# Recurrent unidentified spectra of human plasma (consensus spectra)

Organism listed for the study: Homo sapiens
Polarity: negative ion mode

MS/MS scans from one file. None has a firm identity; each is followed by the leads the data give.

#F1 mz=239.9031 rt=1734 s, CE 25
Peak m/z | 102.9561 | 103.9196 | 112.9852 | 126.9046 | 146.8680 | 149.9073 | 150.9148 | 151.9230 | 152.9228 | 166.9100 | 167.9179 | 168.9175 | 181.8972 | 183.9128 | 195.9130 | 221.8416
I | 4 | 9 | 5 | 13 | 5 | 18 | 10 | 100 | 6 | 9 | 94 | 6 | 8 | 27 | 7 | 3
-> Reads as inorganic or metal-containing ion.

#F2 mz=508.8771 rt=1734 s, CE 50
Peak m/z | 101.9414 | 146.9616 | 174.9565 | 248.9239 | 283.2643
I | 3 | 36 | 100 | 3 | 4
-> Reads as inorganic or metal-containing ion.

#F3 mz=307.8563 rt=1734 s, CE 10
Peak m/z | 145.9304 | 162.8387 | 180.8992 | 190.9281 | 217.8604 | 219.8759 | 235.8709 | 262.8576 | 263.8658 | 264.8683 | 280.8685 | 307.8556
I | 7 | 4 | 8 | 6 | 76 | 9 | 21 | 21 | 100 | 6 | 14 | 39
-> Reads as inorganic or metal-containing ion.

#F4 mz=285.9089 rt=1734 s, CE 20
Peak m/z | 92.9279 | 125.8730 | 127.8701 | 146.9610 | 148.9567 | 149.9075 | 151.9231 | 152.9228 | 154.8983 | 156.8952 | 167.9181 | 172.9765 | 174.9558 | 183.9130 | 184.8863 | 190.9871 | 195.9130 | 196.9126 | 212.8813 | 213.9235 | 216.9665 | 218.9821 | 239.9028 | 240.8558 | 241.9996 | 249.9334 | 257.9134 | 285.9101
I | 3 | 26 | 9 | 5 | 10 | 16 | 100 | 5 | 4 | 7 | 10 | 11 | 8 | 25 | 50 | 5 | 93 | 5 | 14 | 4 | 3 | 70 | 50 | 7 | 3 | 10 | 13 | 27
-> Reads as inorganic or metal-containing ion.

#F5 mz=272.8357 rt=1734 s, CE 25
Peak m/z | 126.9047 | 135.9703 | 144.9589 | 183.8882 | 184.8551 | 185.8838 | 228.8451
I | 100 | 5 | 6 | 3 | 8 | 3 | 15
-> Reads as inorganic or metal-containing ion.

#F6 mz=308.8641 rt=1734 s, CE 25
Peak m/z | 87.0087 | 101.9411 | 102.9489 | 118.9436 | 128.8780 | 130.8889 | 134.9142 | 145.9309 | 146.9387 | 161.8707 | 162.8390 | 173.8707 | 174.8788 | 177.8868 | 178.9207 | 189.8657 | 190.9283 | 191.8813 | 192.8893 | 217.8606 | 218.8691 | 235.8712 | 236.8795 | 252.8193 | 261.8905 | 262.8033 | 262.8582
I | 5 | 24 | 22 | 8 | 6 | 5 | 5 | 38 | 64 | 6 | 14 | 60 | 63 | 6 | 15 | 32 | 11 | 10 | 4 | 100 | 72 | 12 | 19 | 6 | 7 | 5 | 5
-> Reads as inorganic or metal-containing ion.

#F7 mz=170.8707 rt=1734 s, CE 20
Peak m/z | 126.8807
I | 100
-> Reads as inorganic or metal-containing ion.

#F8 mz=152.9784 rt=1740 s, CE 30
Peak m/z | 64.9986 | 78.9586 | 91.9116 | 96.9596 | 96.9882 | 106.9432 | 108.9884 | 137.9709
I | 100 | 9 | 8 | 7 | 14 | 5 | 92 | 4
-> Reads as inorganic or metal-containing ion.

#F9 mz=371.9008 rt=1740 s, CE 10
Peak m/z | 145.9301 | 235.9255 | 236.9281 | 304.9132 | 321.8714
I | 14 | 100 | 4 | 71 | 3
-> Reads as inorganic or metal-containing ion.

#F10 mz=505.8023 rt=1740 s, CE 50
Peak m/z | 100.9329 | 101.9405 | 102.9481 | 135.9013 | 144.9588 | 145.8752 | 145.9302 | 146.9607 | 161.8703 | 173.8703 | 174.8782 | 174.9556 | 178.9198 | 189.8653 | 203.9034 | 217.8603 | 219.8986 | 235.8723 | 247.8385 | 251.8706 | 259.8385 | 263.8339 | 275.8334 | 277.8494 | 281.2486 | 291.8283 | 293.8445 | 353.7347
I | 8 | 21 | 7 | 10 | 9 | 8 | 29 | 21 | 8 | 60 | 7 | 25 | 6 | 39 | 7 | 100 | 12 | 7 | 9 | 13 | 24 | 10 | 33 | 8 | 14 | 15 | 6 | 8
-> Reads as inorganic or metal-containing ion.

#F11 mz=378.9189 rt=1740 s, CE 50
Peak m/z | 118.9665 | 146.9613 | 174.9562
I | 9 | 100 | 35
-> Reads as inorganic or metal-containing ion.

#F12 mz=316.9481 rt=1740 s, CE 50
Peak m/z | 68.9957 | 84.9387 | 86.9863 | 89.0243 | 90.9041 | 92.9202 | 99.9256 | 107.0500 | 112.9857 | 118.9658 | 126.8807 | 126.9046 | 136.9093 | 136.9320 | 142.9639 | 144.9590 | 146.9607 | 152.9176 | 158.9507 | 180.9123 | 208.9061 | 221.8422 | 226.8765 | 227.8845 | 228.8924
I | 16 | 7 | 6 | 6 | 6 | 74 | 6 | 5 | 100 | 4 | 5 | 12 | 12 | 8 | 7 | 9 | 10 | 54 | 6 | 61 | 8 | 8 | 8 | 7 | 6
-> Reads as inorganic or metal-containing ion.

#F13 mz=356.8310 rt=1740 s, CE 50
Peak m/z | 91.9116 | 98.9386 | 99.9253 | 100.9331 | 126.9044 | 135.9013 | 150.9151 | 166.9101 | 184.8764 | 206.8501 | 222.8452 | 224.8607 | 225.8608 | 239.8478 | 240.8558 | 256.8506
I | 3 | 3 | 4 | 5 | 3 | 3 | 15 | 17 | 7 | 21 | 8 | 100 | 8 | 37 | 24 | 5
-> Reads as inorganic or metal-containing ion.

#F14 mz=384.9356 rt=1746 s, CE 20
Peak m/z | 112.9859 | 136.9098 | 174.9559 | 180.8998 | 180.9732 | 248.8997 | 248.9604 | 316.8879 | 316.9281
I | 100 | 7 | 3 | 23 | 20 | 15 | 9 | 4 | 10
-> Reads as inorganic or metal-containing ion.

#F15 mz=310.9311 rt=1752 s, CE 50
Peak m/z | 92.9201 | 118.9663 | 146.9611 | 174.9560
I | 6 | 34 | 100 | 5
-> Reads as inorganic or metal-containing ion. This scan alone may not settle the call.

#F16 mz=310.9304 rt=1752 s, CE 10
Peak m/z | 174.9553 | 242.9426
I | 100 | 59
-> Reads as inorganic or metal-containing ion.

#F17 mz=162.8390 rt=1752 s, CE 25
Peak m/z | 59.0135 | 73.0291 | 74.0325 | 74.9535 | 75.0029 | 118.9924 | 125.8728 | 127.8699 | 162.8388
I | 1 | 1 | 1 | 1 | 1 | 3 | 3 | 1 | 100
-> No formula scored well. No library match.

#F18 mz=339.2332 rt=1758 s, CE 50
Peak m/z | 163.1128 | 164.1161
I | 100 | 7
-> [M-H]- of C23H32O2, probably 2,2`-Methylenebis(6-tert-butyl-p-cresol), Cc1cc(Cc2cc(C)cc(C(C)(C)C)c2O)c(O)c(C(C)(C)C)c1. Likely class: Benzene and substituted derivatives.
Structure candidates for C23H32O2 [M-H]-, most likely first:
  0.88 2,2`-Methylenebis(6-tert-butyl-p-cresol), Cc1cc(Cc2cc(C)cc(C(C)(C)C)c2O)c(O)c(C(C)(C)C)c1
  0.12 none of these
Assigned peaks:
  m/z 163.1128 C11H15O- (*c1cc(C)cc(C(C)(C)C)c1O)

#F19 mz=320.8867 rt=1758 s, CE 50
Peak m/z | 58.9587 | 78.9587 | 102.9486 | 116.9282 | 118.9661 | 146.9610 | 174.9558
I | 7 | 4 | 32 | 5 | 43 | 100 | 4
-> Reads as inorganic or metal-containing ion.
